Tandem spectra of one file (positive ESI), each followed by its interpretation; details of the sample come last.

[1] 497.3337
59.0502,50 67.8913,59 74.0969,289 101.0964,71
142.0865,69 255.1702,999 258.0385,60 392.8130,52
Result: By mass alone: 142.0865 C7H12NO2+, 101.0964 C6H13O+, 74.0969 C4H12N+. Candidate ion formulas, none certain: C25H45N4O6+ (score 0.10, explains 77%). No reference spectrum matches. It comes off at 10.2 min.

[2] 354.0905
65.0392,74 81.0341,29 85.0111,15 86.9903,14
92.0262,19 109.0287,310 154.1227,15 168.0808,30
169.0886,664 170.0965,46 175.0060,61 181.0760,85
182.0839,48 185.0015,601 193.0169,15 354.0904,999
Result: Tentatively 3-[(4-anilinophenyl)diazenyl]benzene-1-sulfonic acid, O=S(=O)(O)c1cccc(N=Nc2ccc(Nc3ccccc3)cc2)c1 or a related isomer (C18H15N3O3S, [M+H]+). (p = 0.51). It comes off at 10.3 min.
Possible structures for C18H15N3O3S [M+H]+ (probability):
3-[(4-anilinophenyl)diazenyl]benzene-1-sulfonic acid, O=S(=O)(O)c1cccc(N=Nc2ccc(Nc3ccccc3)cc2)c1: 34%
4-[(4-anilinophenyl)diazenyl]benzenesulfonic acid, O=S(=O)(O)c1ccc(N=Nc2ccc(Nc3ccccc3)cc2)cc1: 34%
other: 32%
Peak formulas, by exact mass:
354.0904 C18H16N3O3S+ precursor
185.0015 C6H5N2O3S+
181.0760 C12H9N2+
170.0965 C12H12N+
169.0886 C12H11N+•
109.0287 C6H5O2+
81.0341 C5H5O+
65.0392 C5H5+

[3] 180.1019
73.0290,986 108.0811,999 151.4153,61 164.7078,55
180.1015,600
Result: Composition C10H14NO2+; not identified further. (p = 1.00). It comes off at 11.8 min.
Possible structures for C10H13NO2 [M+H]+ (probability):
3-hydroxy-N-(4-methylphenyl)propanamide, Cc1ccc(NC(=O)CCO)cc1: 7%
5-(3-hydroxypropionyl)-2,3-dihydro-1H-pyrrolizine, O=C(CCO)c1ccc2n1CCC2: 3%
other: 90%
Peak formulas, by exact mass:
180.1015 C10H14NO2+ precursor
108.0811 C7H10N+ (C3H4O2 lost)
73.0290 C3H5O2+

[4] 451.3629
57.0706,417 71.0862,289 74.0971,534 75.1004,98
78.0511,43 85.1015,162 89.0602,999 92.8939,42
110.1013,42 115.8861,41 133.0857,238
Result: Tentatively Hexaethylene glycol monododecyl ether, CCCCCCCCCCCCOCCOCCOCCOCCOCCOCCO or a related isomer (C24H50O7, [M+H]+). Class: Organooxygen compounds. (p = 0.53). It comes off at 10.5 min.
Possible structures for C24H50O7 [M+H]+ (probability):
Hexaethylene glycol monododecyl ether, CCCCCCCCCCCCOCCOCCOCCOCCOCCOCCO: 53%
other: 47%
Peak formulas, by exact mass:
85.1015 C6H13+
71.0862 C5H11+
57.0706 C4H9+

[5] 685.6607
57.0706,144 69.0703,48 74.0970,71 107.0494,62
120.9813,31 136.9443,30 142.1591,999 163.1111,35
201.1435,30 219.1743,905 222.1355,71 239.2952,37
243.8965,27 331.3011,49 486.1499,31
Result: Candidate ion formulas, none certain: C45H85N2O2+ (score 0.89, explains 61%). The first would be C45H84N2O2 as [M+H]+. Assuming C45H85N2O2+: fragment formulas: 331.3011 C23H39O+, 219.1743 C15H23O+, 142.1591 C9H20N+, 107.0494 C7H7O+, 74.0970 C4H12N+, 69.0703 C5H9+, 57.0706 C4H9+. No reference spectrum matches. It comes off at 12.9 min.

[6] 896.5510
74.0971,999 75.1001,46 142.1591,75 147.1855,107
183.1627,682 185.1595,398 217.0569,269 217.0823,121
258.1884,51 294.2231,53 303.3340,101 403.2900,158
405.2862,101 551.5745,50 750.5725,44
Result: By mass alone: 142.1591 C9H20N+, 74.0971 C4H12N+. No formula scored well. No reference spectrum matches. It comes off at 11.0 min.

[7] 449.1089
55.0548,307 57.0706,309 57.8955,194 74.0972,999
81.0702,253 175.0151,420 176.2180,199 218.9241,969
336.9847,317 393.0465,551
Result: Mass differences fit C4H8 to 393.0465. By mass alone: 81.0702 C6H9+, 55.0548 C4H7+. No formula scored well. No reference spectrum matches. It comes off at 10.1 min.

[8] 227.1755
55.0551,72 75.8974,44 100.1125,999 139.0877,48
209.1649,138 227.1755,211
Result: C12H23N2O2+; most likely C12H22N2O2 as [M+H]+. No structure assigned. (p = 0.83). It comes off at 14.0 min.
Possible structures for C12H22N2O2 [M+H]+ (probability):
1,8-diazacyclotetradecane-2,7-dione, O=C1CCCCC(=O)NCCCCCCN1: 37%
other: 63%
Peak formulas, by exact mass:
227.1755 C12H23N2O2+ precursor
209.1649 C12H21N2O+ (H2O lost)
139.0877 C7H11N2O+ (C5H12O lost)
100.1125 C6H14N+
55.0551 C4H7+

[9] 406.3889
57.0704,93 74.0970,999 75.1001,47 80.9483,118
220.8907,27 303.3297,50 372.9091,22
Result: By mass alone: 74.0970 C4H12N+, 57.0704 C4H9+. No formula scored well. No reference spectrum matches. It comes off at 10.6 min.

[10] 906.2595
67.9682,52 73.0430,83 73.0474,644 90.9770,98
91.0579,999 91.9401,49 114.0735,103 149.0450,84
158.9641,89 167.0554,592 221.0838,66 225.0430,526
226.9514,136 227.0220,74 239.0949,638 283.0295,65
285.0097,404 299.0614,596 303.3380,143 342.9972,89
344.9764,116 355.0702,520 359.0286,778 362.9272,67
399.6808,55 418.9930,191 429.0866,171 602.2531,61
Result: Reads as siloxane background ion. (p = 0.95). It comes off at 13.3 min.

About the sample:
Source given for the study: environmental samples
Instrument: Q Exactive
Sample: material: seawater dissolved organic matter (PPL extract); setting: shipboard incubation experiment; method: LC-MS/MS positive mode, Q Exactive
Data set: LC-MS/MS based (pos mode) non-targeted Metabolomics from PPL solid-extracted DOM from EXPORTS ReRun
